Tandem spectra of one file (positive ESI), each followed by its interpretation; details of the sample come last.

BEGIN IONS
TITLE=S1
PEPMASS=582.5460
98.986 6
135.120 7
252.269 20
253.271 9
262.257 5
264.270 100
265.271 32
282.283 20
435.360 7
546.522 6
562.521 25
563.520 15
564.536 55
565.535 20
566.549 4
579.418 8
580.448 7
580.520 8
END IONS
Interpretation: Tentatively the lipid Cer 36:1;O3 (C36H71NO4, [M+H]+). A better scan would help confirm this. (p = 0.55). RT 532 s.
Peak formulas, by exact mass: m/z 252.269 C17H34N+; m/z 264.270 C18H34N+; m/z 564.536 C36H70NO3+ (H2O lost)

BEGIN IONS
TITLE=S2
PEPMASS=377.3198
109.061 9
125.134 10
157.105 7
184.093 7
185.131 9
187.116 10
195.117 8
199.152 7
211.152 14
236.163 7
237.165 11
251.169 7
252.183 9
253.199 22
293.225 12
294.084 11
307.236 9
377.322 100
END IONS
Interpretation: Ion formula C28H41+; adduct and structure open. A better scan would help confirm this. RT 540 s.

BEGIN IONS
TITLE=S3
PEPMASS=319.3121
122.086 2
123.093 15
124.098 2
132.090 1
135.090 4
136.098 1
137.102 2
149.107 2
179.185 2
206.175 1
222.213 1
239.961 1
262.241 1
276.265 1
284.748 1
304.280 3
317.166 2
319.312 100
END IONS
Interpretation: Ion formula probably C21H39N2+. A better scan would help confirm this. RT 541 s.

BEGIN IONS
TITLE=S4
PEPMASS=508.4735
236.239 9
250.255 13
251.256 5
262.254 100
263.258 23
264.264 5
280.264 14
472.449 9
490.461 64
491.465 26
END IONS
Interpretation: C32H62NO3+; most likely C32H61NO3 as [M+H]+. No structure assigned. A better scan would help confirm this. (p = 0.75). RT 534 s.
Peak formulas, by exact mass: m/z 262.254 C18H32N+; m/z 280.264 C18H34NO+; m/z 490.461 C32H60NO2+ (H2O lost)

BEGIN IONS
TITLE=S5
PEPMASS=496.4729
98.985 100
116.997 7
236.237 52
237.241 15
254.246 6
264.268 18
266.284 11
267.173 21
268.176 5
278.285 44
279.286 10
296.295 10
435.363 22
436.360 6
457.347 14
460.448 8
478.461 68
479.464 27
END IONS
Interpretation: Ion formula C31H62NO3+; adduct and structure open. RT 541 s.

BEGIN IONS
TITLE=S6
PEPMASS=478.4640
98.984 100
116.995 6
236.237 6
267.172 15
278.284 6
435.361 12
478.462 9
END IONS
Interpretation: Ion formula probably C31H60NO2+. This ion alone may not settle the call. Some main peaks are unassigned, so the spectrum may be mixed. RT 540 s.

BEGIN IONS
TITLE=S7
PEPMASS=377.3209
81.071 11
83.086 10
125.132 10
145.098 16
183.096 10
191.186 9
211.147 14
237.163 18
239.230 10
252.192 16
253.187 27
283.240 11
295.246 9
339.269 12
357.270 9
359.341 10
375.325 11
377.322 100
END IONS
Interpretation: Ion formula C28H41+; adduct and structure open. A better scan would help confirm this. RT 539 s.

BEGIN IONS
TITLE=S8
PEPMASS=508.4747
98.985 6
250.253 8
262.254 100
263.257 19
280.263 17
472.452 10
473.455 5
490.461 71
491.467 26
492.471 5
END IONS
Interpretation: Ion formula probably C32H62NO3+. A better scan would help confirm this. (p = 0.71). RT 533 s.
Peak formulas, by exact mass: m/z 250.253 C17H32N+; m/z 262.254 C18H32N+; m/z 472.452 C32H58NO+ (2 H2O lost); m/z 490.461 C32H60NO2+ (H2O lost)

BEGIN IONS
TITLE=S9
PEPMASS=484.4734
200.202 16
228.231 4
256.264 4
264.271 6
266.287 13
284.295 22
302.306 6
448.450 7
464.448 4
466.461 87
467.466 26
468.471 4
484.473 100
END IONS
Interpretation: Tentatively the lipid Cer 30:0;O2 (C30H61NO3, [M+H]+). RT 537 s.

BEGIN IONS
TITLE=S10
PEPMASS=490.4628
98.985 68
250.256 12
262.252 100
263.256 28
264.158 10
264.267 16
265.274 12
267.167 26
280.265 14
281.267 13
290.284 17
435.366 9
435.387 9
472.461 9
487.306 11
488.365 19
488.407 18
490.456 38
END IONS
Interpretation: Ion formula probably C32H60NO2+. Some main peaks are unassigned, so the spectrum may be mixed. RT 535 s.

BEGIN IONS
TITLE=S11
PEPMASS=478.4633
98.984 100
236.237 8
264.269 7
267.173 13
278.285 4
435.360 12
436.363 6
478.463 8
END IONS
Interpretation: Ion formula probably C31H60NO2+. This ion alone may not settle the call. Some main peaks are unassigned, so the spectrum may be mixed. RT 541 s.

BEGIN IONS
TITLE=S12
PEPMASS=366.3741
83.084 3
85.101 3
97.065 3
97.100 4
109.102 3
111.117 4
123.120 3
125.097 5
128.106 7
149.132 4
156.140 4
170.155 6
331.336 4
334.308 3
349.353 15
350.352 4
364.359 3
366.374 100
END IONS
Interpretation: Ion formula probably C24H48NO+. RT 538 s.

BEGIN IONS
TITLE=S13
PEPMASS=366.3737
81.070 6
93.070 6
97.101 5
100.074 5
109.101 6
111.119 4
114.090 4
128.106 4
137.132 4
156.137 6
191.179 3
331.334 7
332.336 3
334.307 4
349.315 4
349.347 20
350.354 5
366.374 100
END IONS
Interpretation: Probably FA 24:1 amide, C24H47NO, as [M+H]+. RT 539 s.

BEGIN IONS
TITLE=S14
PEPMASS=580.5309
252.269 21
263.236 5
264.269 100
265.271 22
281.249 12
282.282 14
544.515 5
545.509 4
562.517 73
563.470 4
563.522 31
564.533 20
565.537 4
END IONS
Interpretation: Ion formula C36H70NO4+; adduct and structure open. A better scan would help confirm this. RT 533 s.

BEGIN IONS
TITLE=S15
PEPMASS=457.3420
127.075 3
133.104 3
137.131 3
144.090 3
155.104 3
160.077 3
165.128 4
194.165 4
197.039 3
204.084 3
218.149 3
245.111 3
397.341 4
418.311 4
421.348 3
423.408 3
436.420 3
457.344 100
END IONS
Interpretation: Ion formula probably C28H45N2O3+. A better scan would help confirm this. RT 534 s.

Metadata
Organism: Homo sapiens
Mass spectrometer: maXis
Study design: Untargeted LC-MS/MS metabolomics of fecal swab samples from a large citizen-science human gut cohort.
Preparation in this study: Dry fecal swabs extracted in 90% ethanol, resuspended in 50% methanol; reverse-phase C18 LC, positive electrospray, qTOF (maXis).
Material: feces
Extract: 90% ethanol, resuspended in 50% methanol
Clinical group: unhealthy (not otherwise specified)
Dataset: AmericanGut3K dataset
